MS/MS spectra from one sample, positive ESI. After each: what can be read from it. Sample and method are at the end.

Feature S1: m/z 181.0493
    53.0395, 1 <C4H5+>
    55.0186, 1 <C3H3O+>
    56.9656, 2
    67.0549, 1 <C5H7+>
    68.9978, 2 <C3HO2+>
    69.0342, 2 <C4H5O+>
    69.0706, 1
    79.0549, 6 <C6H7+>
    83.0133, 13 <C4H3O2+ (loss of C5H6O2)>
    83.0497, 1 <C5H7O+ (loss of C4H2O3)>
    92.9975, 3
    93.0703, 1 <C7H9+ (loss of C2O4)>
    95.0496, 3 <C6H7O+ (loss of C3H2O3)>
    97.0288, 5 <C5H5O2+ (loss of C4H4O2)>
    97.0652, 5 <C6H9O+ (loss of C3O3)>
    98.9757, 12
    104.9977, 1
    107.0495, 4 <C7H7O+ (loss of C2H2O3)>
    107.0859, 1
    116.9861, 16
    121.1012, 1
    125.0234, 5 <C6H5O3+ (loss of C3H4O)>
    125.0597, 5 <C7H9O2+ (loss of C2O2)>
    134.9964, 16
    135.0440, 2 <C8H7O2+ (loss of CH2O2)>
    135.0800, 1
    140.0017, 2
    153.0067, 3
    153.0181, 11 <C7H5O4+ (loss of C2H4)>
    153.0544, 1 <C8H9O3+ (loss of CO)>
    158.0123, 3
    163.0387, 1 <C9H7O3+ (loss of H2O)>
    163.1115, 2
    171.0285, 1
    179.0342, 1
    181.0494, 100 <precursor>
Assignment: Best ion formula, uncertain: C9H9O4+. Collision energy 27.5.

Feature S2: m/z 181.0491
    53.0394, 1 <C4H5+>
    55.0185, 1 <C3H3O+>
    56.9656, 1
    65.0393, 1 <C5H5+>
    67.0550, 4 <C5H7+>
    68.9979, 1 <C3HO2+>
    69.0342, 2 <C4H5O+>
    69.0706, 1
    79.0548, 6 <C6H7+>
    83.0133, 5 <C4H3O2+ (loss of C5H6O2)>
    83.0497, 1 <C5H7O+ (loss of C4H2O3)>
    95.0496, 3 <C6H7O+ (loss of C3H2O3)>
    97.0288, 5 <C5H5O2+ (loss of C4H4O2)>
    97.0652, 4 <C6H9O+ (loss of C3O3)>
    98.9757, 8
    105.0452, 1
    107.0494, 4 <C7H7O+ (loss of C2H2O3)>
    107.0858, 1
    110.0364, 1
    111.0443, 1 <C6H7O2+ (loss of C3H2O2)>
    116.9861, 9
    125.0598, 4 <C7H9O2+ (loss of C2O2)>
    134.9964, 9
    135.0439, 1 <C8H7O2+ (loss of CH2O2)>
    140.0018, 1
    153.0072, 1
    153.0544, 2 <C8H9O3+ (loss of CO)>
    158.0122, 2
    163.0387, 1 <C9H7O3+ (loss of H2O)>
    163.1117, 1
    179.0337, 1
    181.0494, 100 <precursor>
Assignment: Best ion formula, uncertain: C9H9O4+. Collision energy 27.5.

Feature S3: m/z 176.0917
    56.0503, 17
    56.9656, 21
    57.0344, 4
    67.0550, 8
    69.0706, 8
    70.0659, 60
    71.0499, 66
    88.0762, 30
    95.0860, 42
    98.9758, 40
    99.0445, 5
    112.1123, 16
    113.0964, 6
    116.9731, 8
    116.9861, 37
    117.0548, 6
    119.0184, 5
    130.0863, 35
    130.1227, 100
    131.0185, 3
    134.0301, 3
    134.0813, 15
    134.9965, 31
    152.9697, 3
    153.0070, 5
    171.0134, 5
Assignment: Likely formula C7H13NO4 ([M+H]+, ion C7H14NO4+). Collision energy 27.5.

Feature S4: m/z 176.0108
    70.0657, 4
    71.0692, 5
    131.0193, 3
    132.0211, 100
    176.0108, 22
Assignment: Ranked ion formulas (unconfirmed): C6H7ClNO3+ (36% of fragment height). Neutral losses: CO2 to 132.0211. Collision energy 27.5.

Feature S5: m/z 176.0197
    53.0395, 34 <C4H5+>
    55.0551, 19 <C4H7+>
    58.9958, 5 <C2H3S+>
    61.0115, 30 <C2H5S+>
    62.9907, 14 <CH3OS+>
    65.0064, 14 <CH5OS+>
    65.0394, 6 <C5H5+>
    67.0550, 7 <C5H7+>
    68.0502, 7 <C4H6N+>
    69.0342, 9 <C4H5O+>
    69.0705, 4 <C5H9+>
    71.0497, 5 <C4H7O+>
    71.9910, 13 <C2H2NS+>
    74.9905, 3
    75.0269, 6 <C3H7S+>
    78.0345, 15 <C5H4N+ (loss of CH6OS2)>
    80.0500, 4
    82.9956, 5 <C4H3S+ (loss of C2H7NOS)>
    85.0112, 58 <C4H5S+ (loss of C2H5NOS)>
    87.0269, 50 <C4H7S+ (loss of C2H3NOS)>
    89.0388, 7
    91.0545, 3
    96.0449, 85 <C5H6NO+ (loss of CH4S2)>
    98.9846, 10
    101.0423, 13 <C5H9S+ (loss of CHNOS)>
    103.0217, 32 <C4H7OS+ (loss of C2H3NS)>
    104.0293, 4
    112.0219, 100 <C5H6NS+ (loss of CH4OS)>
    117.0361, 16 <C5H9OS+ (loss of CHNS)>
    121.1012, 4
    131.0493, 4
    145.0284, 16
    149.0599, 8
    159.0442, 4
    176.0199, 59 <precursor>
Assignment: [M+H]+ of C6H9NOS2; best candidate, uncertain: 1-Methylsulfinylbutenyl isothiocyante, C[S+]([O-])C=CCCN=C=S. Collision energy 27.5.
Possible structures for C6H9NOS2 [M+H]+ (probability): 1-Methylsulfinylbutenyl isothiocyante, C[S+]([O-])C=CCCN=C=S 0.66; none of these 0.34

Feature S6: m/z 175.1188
    56.9656, 4
    60.0564, 13
    70.0658, 100 <C4H8N+>
    84.0814, 6 <C5H10N+ (loss of CH5N3O2)>
    98.9847, 7
    112.0759, 33
    116.0708, 15 <C5H10NO2+ (loss of CH5N3)>
    119.0191, 4
    130.0867, 4
    130.0979, 5 <C5H12N3O+ (loss of CH3NO)>
    175.1200, 7 <precursor>
Assignment: [M+H]+ of C6H14N4O2; best candidate, uncertain: Arginine, NC(N)=NCCCC(N)C(=O)O. Collision energy 27.5.
Possible structures for C6H14N4O2 [M+H]+ (probability): Arginine, NC(N)=NCCCC(N)C(=O)O 0.52; none of these 0.48

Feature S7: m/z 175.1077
    56.9656, 4
    60.0564, 14
    70.0659, 100 <C4H8N+>
    84.0814, 6 <C5H10N+ (loss of C2H5NO3)>
    98.9847, 7
    112.0760, 32 <C6H10NO+ (loss of CH5NO2)>
    116.0708, 16 <C5H10NO2+ (loss of C2H5NO)>
    119.0190, 5
    130.0867, 5 <C6H12NO2+ (loss of CH3NO)>
    130.0979, 5
    158.0921, 3
Assignment: Likely formula C7H14N2O3 ([M+H]+, ion C7H15N2O3+). Likely class: Carboxylic acids and derivatives. Collision energy 27.5.

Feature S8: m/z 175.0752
    55.0187, 3 <C3H3O+>
    67.0186, 9 <C4H3O+>
    69.0342, 5 <C4H5O+>
    79.0549, 9 <C6H7+ (loss of C5H4O2)>
    91.0547, 36 <C7H7+ (loss of C4H4O2)>
    93.0703, 3 <C7H9+ (loss of C4H2O2)>
    95.0497, 3 <C6H7O+ (loss of C5H4O)>
    97.0289, 3 <C5H5O2+ (loss of C6H6)>
    98.9846, 40
    103.0546, 4 <C8H7+ (loss of C3H4O2)>
    104.0623, 3
    105.0339, 3 <C7H5O+ (loss of C4H6O)>
    105.0702, 15 <C8H9+ (loss of C3H2O2)>
    107.0494, 32 <C7H7O+ (loss of C4H4O)>
    115.0541, 3 <C9H7+ (loss of C2H4O2)>
    117.0701, 11 <C9H9+ (loss of C2H2O2)>
    119.0857, 34 <C9H11+ (loss of C2O2)>
    121.0649, 4 <C8H9O+ (loss of C3H2O)>
    128.0621, 8 <C10H8+•>
    129.0699, 28 <C10H9+ (loss of CH2O2)>
    131.0491, 4 <C9H7O+ (loss of C2H4O)>
    131.0855, 8 <C10H11+ (loss of CO2)>
    132.0570, 19 <C9H8O+•>
    133.0651, 5 <C9H9O+ (loss of C2H2O)>
    133.1011, 9
    135.0440, 16 <C8H7O2+ (loss of C3H4)>
    142.0776, 4
    145.0651, 2 <C10H9O+ (loss of CH2O)>
    147.0441, 3 <C9H7O2+ (loss of C2H4)>
    147.0804, 13 <C10H11O+ (loss of CO)>
    147.1166, 3
    153.0546, 4
    157.0648, 3 <C11H9O+ (loss of H2O)>
    157.1011, 6
    160.0518, 9 <C10H8O2+•>
    175.0753, 100 <precursor>
Assignment: The ion is C11H11O2+. Collision energy 27.5.

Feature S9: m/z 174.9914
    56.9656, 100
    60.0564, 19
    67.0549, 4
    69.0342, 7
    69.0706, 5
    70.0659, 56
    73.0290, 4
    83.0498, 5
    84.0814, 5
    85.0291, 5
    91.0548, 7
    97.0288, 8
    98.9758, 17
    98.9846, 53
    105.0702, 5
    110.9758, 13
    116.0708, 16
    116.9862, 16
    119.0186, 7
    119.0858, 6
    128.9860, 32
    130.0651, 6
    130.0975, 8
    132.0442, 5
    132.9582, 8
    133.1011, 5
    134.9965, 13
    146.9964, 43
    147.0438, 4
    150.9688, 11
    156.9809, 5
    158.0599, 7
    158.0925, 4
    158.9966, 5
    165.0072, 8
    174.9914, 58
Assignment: Reads as calcium adduct ion (CaC4H7O5+). Collision energy 27.5.

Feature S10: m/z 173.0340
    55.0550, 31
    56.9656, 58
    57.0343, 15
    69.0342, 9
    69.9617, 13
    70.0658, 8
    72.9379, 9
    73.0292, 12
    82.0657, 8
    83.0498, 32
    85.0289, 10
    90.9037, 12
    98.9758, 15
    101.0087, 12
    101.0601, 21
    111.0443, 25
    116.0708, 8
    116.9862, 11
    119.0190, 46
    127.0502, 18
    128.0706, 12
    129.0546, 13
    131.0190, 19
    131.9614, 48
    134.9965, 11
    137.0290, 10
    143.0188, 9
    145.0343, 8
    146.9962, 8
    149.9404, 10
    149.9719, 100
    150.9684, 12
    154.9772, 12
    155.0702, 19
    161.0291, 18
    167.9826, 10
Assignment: Unassigned. Collision energy 27.5.

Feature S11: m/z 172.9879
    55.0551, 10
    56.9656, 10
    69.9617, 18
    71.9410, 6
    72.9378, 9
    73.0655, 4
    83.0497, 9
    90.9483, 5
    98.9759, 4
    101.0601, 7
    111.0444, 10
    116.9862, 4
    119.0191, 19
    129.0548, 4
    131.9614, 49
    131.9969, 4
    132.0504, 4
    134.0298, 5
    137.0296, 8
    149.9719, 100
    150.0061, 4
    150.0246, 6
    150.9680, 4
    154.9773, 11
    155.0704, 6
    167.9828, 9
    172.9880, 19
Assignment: Reads as iron adduct ion (FeC3H7N3O2+). Collision energy 27.5.

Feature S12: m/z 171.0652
    55.0187, 5 <C3H3O+>
    55.0551, 6 <C4H7+>
    56.9657, 3
    65.0394, 26 <C5H5+>
    67.0550, 3
    68.9979, 9 <C3HO2+>
    72.0451, 9
    72.9378, 6
    81.0342, 9 <C5H5O+ (loss of C3H6O3)>
    83.0498, 12 <C5H7O+ (loss of C3H4O3)>
    83.0861, 3
    89.0716, 6
    93.0340, 5 <C6H5O+ (loss of C2H6O3)>
    107.0132, 4
    109.0288, 7 <C6H5O2+ (loss of C2H6O2)>
    111.0444, 94 <C6H7O2+ (loss of C2H4O2)>
    121.0399, 7
    125.0235, 5 <C6H5O3+ (loss of C2H6O)>
    127.0392, 6 <C6H7O3+ (loss of C2H4O)>
    128.0624, 5
    139.0390, 100 <C7H7O3+ (loss of CH4O)>
    143.0857, 4
    147.9692, 7
    153.0183, 5
    165.9799, 6
    171.0650, 5 <precursor>
Assignment: Likely formula C8H10O4 ([M+H]+, ion C8H11O4+). Collision energy 27.5.

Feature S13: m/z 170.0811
    55.0187, 7 <C3H3O+>
    56.0502, 4 <C3H6N+>
    56.9656, 22
    68.0502, 5 <C4H6N+>
    70.0658, 11 <C4H8N+>
    81.0341, 7 <C5H5O+ (loss of C3H7NO2)>
    83.0609, 11
    96.0687, 7
    96.0812, 11 <C6H10N+ (loss of C2H2O3)>
    97.0766, 5
    98.9758, 6
    106.0654, 5 <C7H8N+ (loss of CH2O2 + H2O)>
    107.0129, 7
    109.0287, 9 <C6H5O2+ (loss of C2H7NO)>
    109.0763, 12
    111.0444, 5 <C6H7O2+ (loss of C2H5NO)>
    116.9859, 6
    119.0190, 13
    124.0760, 18 <C7H10NO+ (loss of CH2O2)>
    124.0870, 72
    125.0713, 4
    127.0393, 7 <C6H7O3+ (loss of C2H5N)>
    128.9859, 11
    134.0600, 67 <C8H8NO+ (loss of 2 H2O)>
    134.9967, 6
    139.0025, 8
    142.0863, 7 <C7H12NO2+ (loss of CO)>
    146.0358, 12
    146.9963, 20
    147.0138, 13
    147.0316, 9
    152.0705, 100 <C8H10NO2+ (loss of H2O)>
    153.0181, 7
    157.0130, 14
    165.0070, 5
    170.0810, 29 <precursor>
Assignment: Likely formula C8H11NO3 ([M+H]+, ion C8H12NO3+). Collision energy 27.5.
Possible structures for C8H11NO3 [M+H]+ (probability): pyridoxine, Cc1ncc(CO)c(CO)c1O 0.33; 2,5-bis(hydroxymethyl)-4-methylpyridin-3-ol, Cc1c(CO)cnc(CO)c1O 0.04; none of these 0.63

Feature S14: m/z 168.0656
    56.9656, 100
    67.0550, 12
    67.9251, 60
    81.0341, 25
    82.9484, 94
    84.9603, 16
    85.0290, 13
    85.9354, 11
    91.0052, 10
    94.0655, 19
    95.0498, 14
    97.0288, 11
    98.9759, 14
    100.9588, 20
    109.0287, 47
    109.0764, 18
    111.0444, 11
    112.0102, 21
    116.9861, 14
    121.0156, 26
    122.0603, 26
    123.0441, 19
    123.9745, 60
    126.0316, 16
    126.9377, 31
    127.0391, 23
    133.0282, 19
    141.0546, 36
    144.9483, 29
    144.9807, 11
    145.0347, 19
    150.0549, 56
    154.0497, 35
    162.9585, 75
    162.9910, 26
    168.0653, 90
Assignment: Likely formula C8H9NO3 ([M+H]+, ion C8H10NO3+). Much of the strong signal is not assigned to this ion. Collision energy 27.5.

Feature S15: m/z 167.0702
    55.0551, 4 <C4H7+>
    56.0504, 4
    65.0393, 5 <C5H5+>
    67.0550, 5 <C5H7+>
    68.0503, 4
    73.0290, 5 <C3H5O2+ (loss of C6H6O)>
    78.0470, 15 <C6H6+•>
    79.0548, 9 <C6H7+ (loss of C3H4O3)>
    82.0657, 6
    83.0497, 5 <C5H7O+ (loss of C4H4O2)>
    83.0611, 5
    91.0547, 5 <C7H7+ (loss of C2H4O3)>
    93.0704, 8 <C7H9+ (loss of C2H2O3)>
    95.0496, 7 <C6H7O+ (loss of C3H4O2)>
    106.0418, 5
    107.0494, 6 <C7H7O+ (loss of C2H4O2)>
    107.0857, 8
    109.0286, 5 <C6H5O2+ (loss of C3H6O)>
    109.0763, 16
    110.0844, 8
    111.0443, 8 <C6H7O2+ (loss of C3H4O)>
    111.0919, 8
    121.0286, 55 <C7H5O2+ (loss of C2H6O)>
    121.0648, 7 <C8H9O+ (loss of CH2O2)>
    121.1014, 6
    122.0714, 4
    123.0442, 26 <C7H7O2+ (loss of C2H4O)>
    124.0523, 9 <C7H8O2+•>
    124.0871, 5
    139.0388, 8 <C7H7O3+ (loss of C2H4)>
    149.0233, 7
    149.0597, 12 <C9H9O2+ (loss of H2O)>
    150.1025, 15
    151.0389, 5 <C8H7O3+ (loss of CH4)>
    152.0467, 6 <C8H8O3+•>
    167.0703, 100 <precursor>
Assignment: Best ion formula, uncertain: C9H11O3+. This spectrum alone may not be enough to confirm it. Collision energy 27.5.
Possible structures for C9H10O3 [M+H]+ (probability): 3-hydroxy-1-(4-hydroxyphenyl)propan-1-one, O=C(CCO)c1ccc(O)cc1 0.51; none of these 0.49

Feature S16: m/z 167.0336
    53.0395, 2 <C4H5+>
    55.0187, 2 <C3H3O+>
    55.0550, 6
    65.0393, 2 <C5H5+>
    67.0549, 1 <C5H7+ (loss of C3O4)>
    68.9979, 4 <C3HO2+ (loss of C5H6O2)>
    69.0342, 2 <C4H5O+ (loss of C4H2O3)>
    69.0705, 1
    79.0548, 1 <C6H7+ (loss of C2O4)>
    81.0341, 3 <C5H5O+ (loss of C3H2O3)>
    81.0703, 1
    83.0134, 4 <C4H3O2+ (loss of C4H4O2)>
    83.0498, 10 <C5H7O+ (loss of C3O3)>
    91.0547, 1
    93.0340, 2 <C6H5O+ (loss of C2H2O3)>
    93.0703, 1
    97.0289, 2 <C5H5O2+ (loss of C3H2O2)>
    107.0858, 1
    109.0287, 1 <C6H5O2+ (loss of C2H2O2)>
    111.0444, 4 <C6H7O2+ (loss of C2O2)>
    121.0166, 1
    121.0286, 1 <C7H5O2+ (loss of CH2O2)>
    121.0648, 1
    121.1014, 1
    123.0437, 1 <C7H7O2+ (loss of CO2)>
    139.0388, 1 <C7H7O3+ (loss of CO)>
    149.0232, 2 <C8H5O3+ (loss of H2O)>
    165.0181, 1
    167.0339, 100 <precursor>
Assignment: Best ion formula, uncertain: C8H7O4+. This spectrum alone may not be enough to confirm it. Collision energy 27.5.

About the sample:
Organism listed for the study: Morella rubra
Mass spectrometer: Q Exactive
Title: Reference metabolome of Morella rubra, several tissues, redundant spectra removed
